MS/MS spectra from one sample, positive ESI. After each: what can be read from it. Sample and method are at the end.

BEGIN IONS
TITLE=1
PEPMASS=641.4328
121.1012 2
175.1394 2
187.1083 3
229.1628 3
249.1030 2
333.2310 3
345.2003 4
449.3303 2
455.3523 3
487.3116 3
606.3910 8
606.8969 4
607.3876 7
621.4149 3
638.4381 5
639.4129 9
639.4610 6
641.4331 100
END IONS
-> Small ions: 121.1012 C9H13+. Formula: undetermined. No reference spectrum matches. Retention time: 7.1 min.

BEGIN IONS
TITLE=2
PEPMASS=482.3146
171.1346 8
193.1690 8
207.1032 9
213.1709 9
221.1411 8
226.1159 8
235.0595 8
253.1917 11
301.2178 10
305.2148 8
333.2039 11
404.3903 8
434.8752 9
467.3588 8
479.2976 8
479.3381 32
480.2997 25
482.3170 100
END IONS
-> Formula: undetermined. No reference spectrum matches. Retention time: 6.7 min.

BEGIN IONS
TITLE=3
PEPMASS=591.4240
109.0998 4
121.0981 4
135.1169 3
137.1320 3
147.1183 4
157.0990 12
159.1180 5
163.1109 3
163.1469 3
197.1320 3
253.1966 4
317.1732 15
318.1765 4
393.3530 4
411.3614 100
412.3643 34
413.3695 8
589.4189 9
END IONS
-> [M+H]+ of C35H58O7; a weak lead is CCC(CCC(C)C1CCC2C3C(=O)C=C4CC(OC5OC(CO)C(O)C(O)C5O)CCC4(C)C3CCC12C)C(C)C or something close to it. Retention time: 6.8 min.
Peaks:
  411.3614 = C29H47O+
  317.1732 = C19H25O4+
  253.1966 = C19H25+
Possible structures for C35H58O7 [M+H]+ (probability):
  CCC(CCC(C)C1CCC2C3C(=O)C=C4CC(OC5OC(CO)C(O)C(O)C5O)CCC4(C)C3CCC12C)C(C)C, p=0.54
  something else, p=0.46

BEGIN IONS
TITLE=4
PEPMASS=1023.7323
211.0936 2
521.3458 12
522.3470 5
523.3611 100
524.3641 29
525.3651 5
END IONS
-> Tentative composition C56H104NaO14+. Much of the strong signal is not assigned to this ion. Retention time: 7.3 min.

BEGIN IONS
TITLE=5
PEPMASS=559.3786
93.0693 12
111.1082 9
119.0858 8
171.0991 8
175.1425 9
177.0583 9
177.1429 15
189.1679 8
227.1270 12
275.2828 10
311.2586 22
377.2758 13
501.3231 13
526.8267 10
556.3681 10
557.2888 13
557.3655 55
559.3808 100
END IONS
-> Small ions: 119.0858 C9H11+, 93.0693 C7H9+. Formula: undetermined. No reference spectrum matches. Retention time: 6.5 min.

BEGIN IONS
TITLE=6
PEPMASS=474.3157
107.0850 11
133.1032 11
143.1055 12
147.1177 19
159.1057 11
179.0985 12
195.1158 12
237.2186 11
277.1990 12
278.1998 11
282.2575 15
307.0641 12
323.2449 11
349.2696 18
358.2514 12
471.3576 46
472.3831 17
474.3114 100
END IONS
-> Small ions: 147.1177 C11H15+, 107.0850 C8H11+. Formula: undetermined. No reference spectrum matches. Retention time: 7.2 min.

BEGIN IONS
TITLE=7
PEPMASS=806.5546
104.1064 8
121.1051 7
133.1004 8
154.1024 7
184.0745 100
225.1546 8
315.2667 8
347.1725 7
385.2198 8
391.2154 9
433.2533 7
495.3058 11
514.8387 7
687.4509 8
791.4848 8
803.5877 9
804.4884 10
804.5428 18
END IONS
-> Tentative composition C42H81NO11P+. Retention time: 6.7 min.
Peaks:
  495.3058 = C24H48O8P+
  385.2198 = C20H33O7+
  315.2667 = C22H35O+
  184.0745 = C12H10NO+
  133.1004 = C10H13+

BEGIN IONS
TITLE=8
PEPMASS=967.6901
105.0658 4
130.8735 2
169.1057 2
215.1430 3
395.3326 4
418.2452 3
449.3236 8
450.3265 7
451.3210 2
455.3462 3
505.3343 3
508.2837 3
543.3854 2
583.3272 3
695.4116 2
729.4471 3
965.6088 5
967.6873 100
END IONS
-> Small ions: 105.0658 C3H9N2O2+. Formula: undetermined. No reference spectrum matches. Retention time: 7.4 min.

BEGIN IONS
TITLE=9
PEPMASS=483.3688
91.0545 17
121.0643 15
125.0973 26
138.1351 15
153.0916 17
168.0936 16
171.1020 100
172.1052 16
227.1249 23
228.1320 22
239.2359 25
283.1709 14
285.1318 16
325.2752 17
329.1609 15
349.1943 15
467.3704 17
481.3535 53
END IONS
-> Small ions: 171.1020 C9H15O3+, 91.0545 C7H7+. Ranked ion formulas (unconfirmed): C28H51O6+ (score 0.49, explains 59%). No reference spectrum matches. Retention time: 7.3 min.

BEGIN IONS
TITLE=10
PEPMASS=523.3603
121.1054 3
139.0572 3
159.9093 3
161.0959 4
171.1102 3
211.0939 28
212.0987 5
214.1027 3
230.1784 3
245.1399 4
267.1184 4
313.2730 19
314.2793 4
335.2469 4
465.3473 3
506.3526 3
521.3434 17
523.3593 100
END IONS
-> Tentative composition C28H52NaO7+. Retention time: 7.2 min.
Peaks:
  523.3593 = C28H52NaO7+ (precursor)
  313.2730 = C19H37O3+
  211.0939 = C9H16NaO4+
  161.0959 = C11H13O+

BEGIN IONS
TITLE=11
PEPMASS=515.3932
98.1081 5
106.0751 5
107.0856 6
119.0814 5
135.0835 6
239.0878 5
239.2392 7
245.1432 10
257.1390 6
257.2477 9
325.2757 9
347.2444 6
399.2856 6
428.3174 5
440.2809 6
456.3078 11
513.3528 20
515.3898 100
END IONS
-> Small ions: 119.0814 C4H11N2O2+, 107.0856 C8H11+. Formula: undetermined. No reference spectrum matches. Retention time: 7.2 min.

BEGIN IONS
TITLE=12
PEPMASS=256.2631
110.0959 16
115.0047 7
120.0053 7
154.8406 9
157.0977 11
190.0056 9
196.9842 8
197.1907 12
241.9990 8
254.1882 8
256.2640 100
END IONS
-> Tentative composition C16H34NO+. Retention time: 6.7 min.

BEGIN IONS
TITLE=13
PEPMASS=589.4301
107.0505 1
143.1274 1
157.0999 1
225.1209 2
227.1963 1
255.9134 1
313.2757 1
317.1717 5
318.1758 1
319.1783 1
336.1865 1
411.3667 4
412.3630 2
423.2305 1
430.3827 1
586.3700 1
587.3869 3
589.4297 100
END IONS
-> Formula: undetermined. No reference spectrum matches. Retention time: 6.8 min.

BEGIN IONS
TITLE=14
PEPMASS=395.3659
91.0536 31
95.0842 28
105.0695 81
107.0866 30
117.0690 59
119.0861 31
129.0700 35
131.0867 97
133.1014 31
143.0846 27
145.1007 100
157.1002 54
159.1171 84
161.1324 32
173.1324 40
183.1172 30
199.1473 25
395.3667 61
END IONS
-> C29H47+; most likely C29H50O2 as [M+H-2H2O]+. No structure assigned. Retention time: 6.7 min.
Peaks:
  395.3667 = C29H47+ (precursor)
  199.1473 = C15H19+
  183.1172 = C14H15+
  173.1324 = C13H17+
  161.1324 = C12H17+
  159.1171 = C12H15+
  157.1002 = C12H13+
  145.1007 = C11H13+
  143.0846 = C11H11+
  133.1014 = C10H13+
  129.0700 = C10H9+
  119.0861 = C9H11+
  117.0690 = C9H9+
  105.0695 = C8H9+
  91.0536 = C7H7+

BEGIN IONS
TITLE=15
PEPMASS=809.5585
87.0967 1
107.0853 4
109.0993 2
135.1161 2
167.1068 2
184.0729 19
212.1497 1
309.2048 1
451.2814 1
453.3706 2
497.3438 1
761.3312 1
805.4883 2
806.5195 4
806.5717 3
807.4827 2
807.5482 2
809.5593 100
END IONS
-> Small ions: 135.1161 C10H15+, 107.0853 C8H11+. Formula: undetermined. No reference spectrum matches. Retention time: 6.7 min.

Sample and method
Organism listed for the study: Homo sapiens
Instrument: maXis
Preparation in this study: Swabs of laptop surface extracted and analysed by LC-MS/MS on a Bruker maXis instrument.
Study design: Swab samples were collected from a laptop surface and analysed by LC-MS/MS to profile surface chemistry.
Material: laptop surface swab
Setting: laptop surface
Study: laptop v3
MassIVE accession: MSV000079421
